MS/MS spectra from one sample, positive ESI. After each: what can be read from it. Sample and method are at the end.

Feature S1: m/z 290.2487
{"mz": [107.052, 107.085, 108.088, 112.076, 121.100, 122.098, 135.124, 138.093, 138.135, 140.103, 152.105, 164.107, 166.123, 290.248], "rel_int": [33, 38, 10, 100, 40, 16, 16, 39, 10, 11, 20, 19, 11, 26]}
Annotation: Ion formula probably C19H32NO+. A better scan would help confirm this. RT 769 s.
Annotated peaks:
- m/z 107.085 C8H11+
- m/z 112.076 C6H10NO+
- m/z 122.098 C8H12N+
- m/z 138.093 C8H12NO+
- m/z 164.107 C10H14NO+
- m/z 166.123 C10H16NO+
- m/z 290.248 precursor

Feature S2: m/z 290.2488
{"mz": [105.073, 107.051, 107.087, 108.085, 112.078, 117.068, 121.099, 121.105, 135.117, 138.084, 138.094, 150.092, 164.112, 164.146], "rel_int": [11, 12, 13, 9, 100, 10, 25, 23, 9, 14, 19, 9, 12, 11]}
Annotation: Ion formula probably C19H32NO+. Some main peaks are unassigned, so the spectrum may be mixed. RT 770 s.

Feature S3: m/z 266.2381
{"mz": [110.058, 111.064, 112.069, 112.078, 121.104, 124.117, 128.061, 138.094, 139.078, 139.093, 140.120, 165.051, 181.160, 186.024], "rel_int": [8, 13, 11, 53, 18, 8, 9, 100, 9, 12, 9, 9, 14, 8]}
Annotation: No formula scored well. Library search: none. RT 775 s.

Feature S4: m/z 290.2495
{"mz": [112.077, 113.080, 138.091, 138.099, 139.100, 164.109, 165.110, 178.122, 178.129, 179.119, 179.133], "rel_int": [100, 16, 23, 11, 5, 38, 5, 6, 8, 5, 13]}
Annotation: Tentatively the lipid FA 14:3 amide of piperidine (C19H31NO, [M+H]+). RT 780 s.
Annotated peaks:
- m/z 112.077 C6H10NO+
- m/z 138.091 C8H12NO+
- m/z 164.109 C10H14NO+

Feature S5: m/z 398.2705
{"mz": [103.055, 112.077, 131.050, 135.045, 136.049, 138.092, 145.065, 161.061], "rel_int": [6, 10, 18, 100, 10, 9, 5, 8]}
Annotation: [M+H]+ of C25H35NO3; a weak lead is O=C(C=CCCCCCCCCC=Cc1ccc2c(c1)OCO2)N1CCCCC1 or something close to it. RT 797 s.
Chance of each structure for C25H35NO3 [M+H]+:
- O=C(C=CCCCCCCCCC=Cc1ccc2c(c1)OCO2)N1CCCCC1 36%
- CC(C)CCNC(=O)C=CC=CCCCCCCC=Cc1ccc2c(c1)OCO2 4%
- something else 60%
Annotated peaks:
- m/z 103.055 C8H7+
- m/z 112.077 C6H10NO+
- m/z 131.050 C9H7O+
- m/z 135.045 C8H7O2+
- m/z 138.092 C8H12NO+
- m/z 145.065 C10H9O+
- m/z 161.061 C10H9O2+

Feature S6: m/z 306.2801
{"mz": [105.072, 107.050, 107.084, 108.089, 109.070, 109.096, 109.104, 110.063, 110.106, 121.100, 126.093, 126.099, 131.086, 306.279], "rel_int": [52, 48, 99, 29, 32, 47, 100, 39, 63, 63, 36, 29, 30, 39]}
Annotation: Ion formula probably C20H36NO+. Some main peaks are unassigned, so the spectrum may be mixed. RT 800 s.

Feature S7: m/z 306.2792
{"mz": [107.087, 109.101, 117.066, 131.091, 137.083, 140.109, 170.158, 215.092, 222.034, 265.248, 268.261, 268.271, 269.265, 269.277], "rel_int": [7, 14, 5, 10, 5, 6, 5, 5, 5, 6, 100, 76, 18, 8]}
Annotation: Ion formula probably C20H36NO+. A better scan would help confirm this. RT 807 s.

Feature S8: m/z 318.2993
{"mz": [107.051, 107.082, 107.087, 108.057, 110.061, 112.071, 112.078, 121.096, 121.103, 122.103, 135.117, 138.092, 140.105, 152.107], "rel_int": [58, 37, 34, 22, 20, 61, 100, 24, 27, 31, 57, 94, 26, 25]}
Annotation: By mass alone: 112.078 C6H10NO+, 107.087 C8H11+. No formula scored well. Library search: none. RT 848 s.

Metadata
Organism or sample type: Piper nigrum
Acquired on: Xevo G2 Q-Tof
This injection: material: plant fruit; extract: methanol; method: positive ion mode, C18, Xevo G2 Q-TOF
Project: LC-MS/MS data from 337 Medicinal Plants listed in Korean Pharmacopeia
Accession: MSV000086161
